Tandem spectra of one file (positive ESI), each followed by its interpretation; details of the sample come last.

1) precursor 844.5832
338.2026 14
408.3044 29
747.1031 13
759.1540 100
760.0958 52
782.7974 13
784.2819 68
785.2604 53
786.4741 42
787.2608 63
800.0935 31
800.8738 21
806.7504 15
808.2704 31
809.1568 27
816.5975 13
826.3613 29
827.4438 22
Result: Best ion formula, uncertain: C49H83NO8P+. A better scan would help confirm this. Retention 14.7 min.

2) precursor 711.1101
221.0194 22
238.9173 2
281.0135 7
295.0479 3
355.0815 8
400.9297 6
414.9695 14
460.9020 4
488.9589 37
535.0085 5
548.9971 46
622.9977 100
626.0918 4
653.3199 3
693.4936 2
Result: Likely siloxane background ion. A better scan would help confirm this. Retention 14.9 min.

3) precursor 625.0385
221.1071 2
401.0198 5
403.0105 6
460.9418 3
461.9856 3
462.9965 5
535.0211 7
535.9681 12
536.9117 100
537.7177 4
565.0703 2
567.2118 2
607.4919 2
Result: Likely inorganic or metal-containing ion. A better scan would help confirm this. Retention 14.9 min.

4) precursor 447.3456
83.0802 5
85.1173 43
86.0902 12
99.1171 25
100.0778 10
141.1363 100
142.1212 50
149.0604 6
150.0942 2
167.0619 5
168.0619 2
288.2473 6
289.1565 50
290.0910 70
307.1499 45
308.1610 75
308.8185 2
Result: Best ion formula, uncertain: C28H47O4+. A better scan would help confirm this. Some main peaks are unassigned, so the spectrum may be mixed. Retention 15.0 min.

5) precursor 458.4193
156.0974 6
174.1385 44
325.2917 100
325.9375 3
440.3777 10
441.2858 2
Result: Best ion formula, uncertain: C27H56NO4+. A better scan would help confirm this. Some main peaks are unassigned, so the spectrum may be mixed. Retention 15.0 min.

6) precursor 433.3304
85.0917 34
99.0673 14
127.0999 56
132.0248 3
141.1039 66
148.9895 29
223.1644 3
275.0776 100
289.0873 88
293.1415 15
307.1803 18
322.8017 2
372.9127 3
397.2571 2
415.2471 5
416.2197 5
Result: Best ion formula, uncertain: C27H45O4+. A better scan would help confirm this. Some main peaks are unassigned, so the spectrum may be mixed. Retention 15.1 min.

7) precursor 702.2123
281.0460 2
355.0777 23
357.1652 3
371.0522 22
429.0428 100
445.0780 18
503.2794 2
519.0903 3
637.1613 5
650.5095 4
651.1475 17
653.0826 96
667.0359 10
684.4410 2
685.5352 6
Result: Likely siloxane background ion. A better scan would help confirm this. Retention 15.1 min.

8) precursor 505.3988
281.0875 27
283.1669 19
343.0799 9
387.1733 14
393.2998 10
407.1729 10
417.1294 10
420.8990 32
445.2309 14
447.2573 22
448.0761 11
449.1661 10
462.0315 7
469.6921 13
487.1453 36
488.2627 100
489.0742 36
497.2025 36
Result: Best ion formula, uncertain: C30H53N2O4+. A better scan would help confirm this. Some main peaks are unassigned, so the spectrum may be mixed. Retention 15.1 min.

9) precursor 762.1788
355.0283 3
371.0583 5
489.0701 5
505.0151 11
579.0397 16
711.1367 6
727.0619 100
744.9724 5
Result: Likely siloxane background ion. A better scan would help confirm this. Retention 15.1 min.

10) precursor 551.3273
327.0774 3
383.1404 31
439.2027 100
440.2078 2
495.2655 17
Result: [M+H]+ of C34H47O4P; best candidate, uncertain: bis(2,4-ditert-butylphenyl) phenyl phosphate, CC(C)(C)c1ccc(OP(=O)(Oc2ccccc2)Oc2ccc(C(C)(C)C)cc2C(C)(C)C)c(C(C)(C)C)c1. Class: Organic phosphoric acids and derivatives. Retention 15.1 min.
Possible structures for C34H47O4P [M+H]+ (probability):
bis(2,4-ditert-butylphenyl) phenyl phosphate, CC(C)(C)c1ccc(OP(=O)(Oc2ccccc2)Oc2ccc(C(C)(C)C)cc2C(C)(C)C)c(C(C)(C)C)c1 (0.55)
other (0.45)
Peak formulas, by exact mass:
383.1404: C22H24O4P+
439.2027: C26H32O4P+
495.2655: C30H40O4P+

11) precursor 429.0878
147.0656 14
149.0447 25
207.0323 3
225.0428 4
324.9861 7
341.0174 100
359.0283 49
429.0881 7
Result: Likely siloxane background ion. Retention 15.2 min.

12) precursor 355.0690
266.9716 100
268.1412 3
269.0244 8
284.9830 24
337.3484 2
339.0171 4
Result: Likely siloxane background ion. A better scan would help confirm this. Retention 15.2 min.

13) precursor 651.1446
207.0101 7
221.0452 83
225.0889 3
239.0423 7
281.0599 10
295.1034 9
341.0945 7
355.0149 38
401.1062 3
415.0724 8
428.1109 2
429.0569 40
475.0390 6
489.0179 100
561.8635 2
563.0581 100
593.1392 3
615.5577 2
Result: Likely siloxane background ion. A better scan would help confirm this. Retention 15.3 min.

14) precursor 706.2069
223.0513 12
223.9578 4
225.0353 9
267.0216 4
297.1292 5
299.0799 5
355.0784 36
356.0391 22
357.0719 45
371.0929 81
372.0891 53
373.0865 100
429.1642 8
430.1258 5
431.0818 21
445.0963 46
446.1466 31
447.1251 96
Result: Likely siloxane background ion. A better scan would help confirm this. Retention 15.4 min.

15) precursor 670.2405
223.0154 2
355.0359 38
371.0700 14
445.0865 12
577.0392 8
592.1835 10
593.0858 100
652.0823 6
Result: Likely siloxane background ion. A better scan would help confirm this. Retention 15.4 min.

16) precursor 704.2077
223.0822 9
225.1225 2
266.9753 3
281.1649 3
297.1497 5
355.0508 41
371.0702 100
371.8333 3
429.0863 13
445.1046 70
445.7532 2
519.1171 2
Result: Likely siloxane background ion. A better scan would help confirm this. Retention 15.5 min.

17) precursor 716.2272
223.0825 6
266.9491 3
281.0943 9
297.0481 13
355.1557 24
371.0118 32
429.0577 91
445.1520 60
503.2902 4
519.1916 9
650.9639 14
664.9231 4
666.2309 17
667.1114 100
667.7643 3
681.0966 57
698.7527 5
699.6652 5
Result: Likely siloxane background ion. A better scan would help confirm this. Retention 15.5 min.

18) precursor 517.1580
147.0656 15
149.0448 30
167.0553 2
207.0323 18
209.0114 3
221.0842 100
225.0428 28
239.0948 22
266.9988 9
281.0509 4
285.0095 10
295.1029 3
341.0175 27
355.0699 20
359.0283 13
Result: Likely siloxane background ion. Retention 15.5 min.

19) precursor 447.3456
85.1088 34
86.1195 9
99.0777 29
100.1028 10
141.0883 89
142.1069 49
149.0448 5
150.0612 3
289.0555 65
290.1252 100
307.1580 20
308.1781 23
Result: Best ion formula, uncertain: C28H47O4+. A better scan would help confirm this. Some main peaks are unassigned, so the spectrum may be mixed. Retention 15.6 min.

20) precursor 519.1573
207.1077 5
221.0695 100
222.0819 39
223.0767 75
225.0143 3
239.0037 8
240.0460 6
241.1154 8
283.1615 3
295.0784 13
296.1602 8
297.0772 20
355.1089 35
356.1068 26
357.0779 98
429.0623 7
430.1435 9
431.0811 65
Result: Likely siloxane background ion. A better scan would help confirm this. Retention 15.6 min.

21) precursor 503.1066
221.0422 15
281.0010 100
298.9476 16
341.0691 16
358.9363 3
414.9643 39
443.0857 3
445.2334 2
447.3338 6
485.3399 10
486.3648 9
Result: Likely siloxane background ion. A better scan would help confirm this. Retention 15.7 min.

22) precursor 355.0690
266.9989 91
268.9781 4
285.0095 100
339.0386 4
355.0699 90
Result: Likely siloxane background ion. Retention 15.8 min.

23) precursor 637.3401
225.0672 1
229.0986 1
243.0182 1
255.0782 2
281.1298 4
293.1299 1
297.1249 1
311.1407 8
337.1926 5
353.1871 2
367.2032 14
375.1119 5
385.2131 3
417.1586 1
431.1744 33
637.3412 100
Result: Candidate ion formulas, none certain: C34H55O7P2+ (score 0.16, explains 98%). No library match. Retention 15.8 min.

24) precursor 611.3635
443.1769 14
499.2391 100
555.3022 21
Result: Best ion formula, uncertain: C40H52O3P+. Class: Benzene and substituted derivatives. Retention 15.8 min.
Possible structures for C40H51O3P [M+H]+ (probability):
CC(C)(C)c1ccc(OP(Oc2ccc(-c3ccccc3)cc2)Oc2ccc(C(C)(C)C)cc2C(C)(C)C)c(C(C)(C)C)c1 (in silico) (0.10)
other (0.90)
Peak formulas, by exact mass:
443.1769: C28H28O3P+
499.2391: C32H36O3P+
555.3022: C36H44O3P+

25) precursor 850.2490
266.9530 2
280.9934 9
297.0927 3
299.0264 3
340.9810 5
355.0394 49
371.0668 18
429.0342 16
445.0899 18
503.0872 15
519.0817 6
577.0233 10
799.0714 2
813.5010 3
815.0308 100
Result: Likely siloxane background ion. A better scan would help confirm this. Retention 15.9 min.

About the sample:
MS platform: LTQ Velos ETD
Run type: pooled QC
Method: lipidomics LC-MS/MS positive mode
Project: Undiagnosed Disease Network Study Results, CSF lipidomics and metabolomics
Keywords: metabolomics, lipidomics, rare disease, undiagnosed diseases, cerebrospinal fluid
